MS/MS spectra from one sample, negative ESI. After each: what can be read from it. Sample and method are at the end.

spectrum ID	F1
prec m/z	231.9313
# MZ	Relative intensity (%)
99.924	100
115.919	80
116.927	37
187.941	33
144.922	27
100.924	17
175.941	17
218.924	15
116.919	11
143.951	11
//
Reads as inorganic or metal-containing ion. RT = 2127 s Collision energy 30.

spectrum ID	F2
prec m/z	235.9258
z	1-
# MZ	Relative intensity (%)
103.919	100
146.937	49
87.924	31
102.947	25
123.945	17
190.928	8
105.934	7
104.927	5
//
Reads as inorganic or metal-containing ion. RT = 2286 s Collision energy 30.

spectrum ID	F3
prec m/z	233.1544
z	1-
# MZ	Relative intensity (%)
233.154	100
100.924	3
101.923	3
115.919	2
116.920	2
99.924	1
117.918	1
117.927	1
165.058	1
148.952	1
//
Reads as inorganic or metal-containing ion. RT = 2258 s Collision energy 30.

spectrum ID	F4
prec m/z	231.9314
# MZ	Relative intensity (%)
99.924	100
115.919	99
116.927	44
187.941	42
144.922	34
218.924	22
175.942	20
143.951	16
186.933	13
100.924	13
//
Reads as inorganic or metal-containing ion. RT = 2293 s Collision energy 30.

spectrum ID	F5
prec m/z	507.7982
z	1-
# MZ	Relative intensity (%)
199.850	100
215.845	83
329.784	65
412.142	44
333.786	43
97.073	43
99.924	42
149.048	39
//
Reads as inorganic or metal-containing ion. RT = 2206 s Collision energy 30.

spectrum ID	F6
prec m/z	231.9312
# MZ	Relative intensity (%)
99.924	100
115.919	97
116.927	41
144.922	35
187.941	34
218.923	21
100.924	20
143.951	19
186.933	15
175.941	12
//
Reads as inorganic or metal-containing ion. RT = 2162 s Collision energy 30.

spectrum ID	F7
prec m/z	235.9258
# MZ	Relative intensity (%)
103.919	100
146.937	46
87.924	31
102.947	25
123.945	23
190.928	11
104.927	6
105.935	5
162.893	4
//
Reads as inorganic or metal-containing ion. RT = 2236 s Collision energy 30.

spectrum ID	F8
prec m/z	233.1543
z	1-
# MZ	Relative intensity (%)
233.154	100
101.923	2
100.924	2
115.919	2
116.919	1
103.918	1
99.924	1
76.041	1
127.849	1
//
Reads as inorganic or metal-containing ion. RT = 2160 s Collision energy 30.

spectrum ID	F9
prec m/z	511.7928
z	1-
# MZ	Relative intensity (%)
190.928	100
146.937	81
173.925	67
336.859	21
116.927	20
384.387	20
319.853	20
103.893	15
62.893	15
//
Reads as inorganic or metal-containing ion. RT = 2193 s Collision energy 30.

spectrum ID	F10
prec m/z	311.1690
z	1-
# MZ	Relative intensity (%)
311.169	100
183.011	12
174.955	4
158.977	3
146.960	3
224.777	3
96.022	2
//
Best ion formula, uncertain: C17H27O3S-. This spectrum alone may not be enough to confirm it. RT = 2281 s Collision energy 30.

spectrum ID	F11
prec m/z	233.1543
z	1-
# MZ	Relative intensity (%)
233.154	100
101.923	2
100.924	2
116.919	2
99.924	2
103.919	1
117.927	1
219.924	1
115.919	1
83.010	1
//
Reads as inorganic or metal-containing ion. RT = 2125 s Collision energy 30.

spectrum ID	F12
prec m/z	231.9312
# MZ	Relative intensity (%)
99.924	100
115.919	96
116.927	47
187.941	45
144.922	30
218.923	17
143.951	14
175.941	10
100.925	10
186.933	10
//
Reads as inorganic or metal-containing ion. RT = 2195 s Collision energy 30.

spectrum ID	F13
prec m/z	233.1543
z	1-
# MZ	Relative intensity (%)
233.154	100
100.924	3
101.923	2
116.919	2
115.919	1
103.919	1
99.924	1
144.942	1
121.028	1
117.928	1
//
Reads as inorganic or metal-containing ion. RT = 2107 s Collision energy 30.

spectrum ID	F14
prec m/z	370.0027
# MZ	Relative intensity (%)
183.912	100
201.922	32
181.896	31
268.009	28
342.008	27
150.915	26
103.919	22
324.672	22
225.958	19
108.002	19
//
Reads as inorganic or metal-containing ion. RT = 2220 s Collision energy 30.

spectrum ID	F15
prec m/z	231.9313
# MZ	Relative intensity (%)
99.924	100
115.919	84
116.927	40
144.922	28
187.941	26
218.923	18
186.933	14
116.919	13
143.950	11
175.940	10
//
Reads as inorganic or metal-containing ion. RT = 2277 s Collision energy 30.

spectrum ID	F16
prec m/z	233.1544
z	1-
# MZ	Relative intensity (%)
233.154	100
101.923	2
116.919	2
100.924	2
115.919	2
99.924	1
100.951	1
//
Reads as inorganic or metal-containing ion. RT = 2143 s Collision energy 30.

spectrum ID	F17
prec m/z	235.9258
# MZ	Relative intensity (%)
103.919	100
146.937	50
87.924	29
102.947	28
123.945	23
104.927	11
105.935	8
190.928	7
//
Reads as inorganic or metal-containing ion. RT = 2171 s Collision energy 30.

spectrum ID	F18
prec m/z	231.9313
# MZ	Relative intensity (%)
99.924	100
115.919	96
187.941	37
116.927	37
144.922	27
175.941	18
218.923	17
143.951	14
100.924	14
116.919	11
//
Reads as inorganic or metal-containing ion. RT = 2244 s Collision energy 30.

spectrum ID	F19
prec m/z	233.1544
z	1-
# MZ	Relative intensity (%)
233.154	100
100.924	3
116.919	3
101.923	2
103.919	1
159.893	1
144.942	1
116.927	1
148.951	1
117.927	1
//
Reads as inorganic or metal-containing ion. RT = 2226 s Collision energy 30.

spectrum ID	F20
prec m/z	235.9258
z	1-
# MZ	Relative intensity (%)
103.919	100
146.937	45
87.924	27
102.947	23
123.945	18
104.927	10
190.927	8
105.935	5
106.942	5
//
Reads as inorganic or metal-containing ion. RT = 2138 s Collision energy 30.

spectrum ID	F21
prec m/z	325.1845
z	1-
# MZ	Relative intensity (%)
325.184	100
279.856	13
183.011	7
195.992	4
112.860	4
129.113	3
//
Best ion formula, uncertain: C18H29O3S-. This scan alone may not settle the call. RT = 2222 s Collision energy 30.

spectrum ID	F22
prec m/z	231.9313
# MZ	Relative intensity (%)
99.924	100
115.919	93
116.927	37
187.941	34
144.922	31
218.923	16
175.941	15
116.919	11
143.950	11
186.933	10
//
Reads as inorganic or metal-containing ion. RT = 2260 s Collision energy 30.

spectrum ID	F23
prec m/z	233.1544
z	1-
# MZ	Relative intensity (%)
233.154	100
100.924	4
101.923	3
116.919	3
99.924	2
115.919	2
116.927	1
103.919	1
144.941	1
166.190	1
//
Reads as inorganic or metal-containing ion. RT = 2176 s Collision energy 30.

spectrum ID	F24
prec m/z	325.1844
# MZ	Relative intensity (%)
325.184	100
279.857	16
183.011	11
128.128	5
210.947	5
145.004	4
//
Best ion formula, uncertain: C18H29O3S-. This scan alone may not settle the call. RT = 2139 s Collision energy 30.

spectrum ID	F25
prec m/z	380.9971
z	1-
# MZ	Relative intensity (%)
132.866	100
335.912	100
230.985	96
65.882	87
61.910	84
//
Reads as inorganic or metal-containing ion. RT = 2281 s Collision energy 30.

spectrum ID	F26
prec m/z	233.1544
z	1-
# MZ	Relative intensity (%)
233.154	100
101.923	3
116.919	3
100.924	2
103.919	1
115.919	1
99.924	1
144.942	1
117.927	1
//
Reads as inorganic or metal-containing ion. RT = 2275 s Collision energy 30.

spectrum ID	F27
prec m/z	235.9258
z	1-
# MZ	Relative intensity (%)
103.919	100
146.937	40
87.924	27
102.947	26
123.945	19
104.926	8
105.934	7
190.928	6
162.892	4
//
Reads as inorganic or metal-containing ion. RT = 2105 s Collision energy 30.

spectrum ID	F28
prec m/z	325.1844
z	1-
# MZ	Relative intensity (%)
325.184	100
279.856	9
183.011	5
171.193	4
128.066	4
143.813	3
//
Best ion formula, uncertain: C18H29O3S-. This scan alone may not settle the call. RT = 2156 s Collision energy 30.

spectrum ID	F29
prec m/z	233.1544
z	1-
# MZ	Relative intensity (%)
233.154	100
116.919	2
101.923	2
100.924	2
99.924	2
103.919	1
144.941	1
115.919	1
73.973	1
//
Reads as inorganic or metal-containing ion. RT = 2209 s Collision energy 30.

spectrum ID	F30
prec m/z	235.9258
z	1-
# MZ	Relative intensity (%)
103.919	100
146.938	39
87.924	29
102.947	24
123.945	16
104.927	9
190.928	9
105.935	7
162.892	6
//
Reads as inorganic or metal-containing ion. RT = 2269 s Collision energy 30.

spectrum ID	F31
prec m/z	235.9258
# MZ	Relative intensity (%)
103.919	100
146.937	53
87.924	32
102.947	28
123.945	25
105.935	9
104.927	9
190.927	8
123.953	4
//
Reads as inorganic or metal-containing ion. RT = 2203 s Collision energy 30.

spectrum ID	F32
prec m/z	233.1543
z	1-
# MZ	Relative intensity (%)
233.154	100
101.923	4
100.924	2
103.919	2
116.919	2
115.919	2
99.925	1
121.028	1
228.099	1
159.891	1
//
Reads as inorganic or metal-containing ion. RT = 2291 s Collision energy 30.

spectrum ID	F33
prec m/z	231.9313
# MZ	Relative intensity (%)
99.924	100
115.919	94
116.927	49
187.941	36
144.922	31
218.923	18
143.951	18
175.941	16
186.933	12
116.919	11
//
Reads as inorganic or metal-containing ion. RT = 2211 s Collision energy 30.

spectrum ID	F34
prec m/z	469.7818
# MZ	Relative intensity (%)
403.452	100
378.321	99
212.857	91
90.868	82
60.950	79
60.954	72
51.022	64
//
Reads as inorganic or metal-containing ion. This scan alone may not settle the call. RT = 2203 s Collision energy 30.

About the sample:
Study organism: Reticulitermes speratus
Acquired on: Q Exactive
Run details: isolate: QF_MT552; organism: Reticulitermes speratus; tissue: Queen food
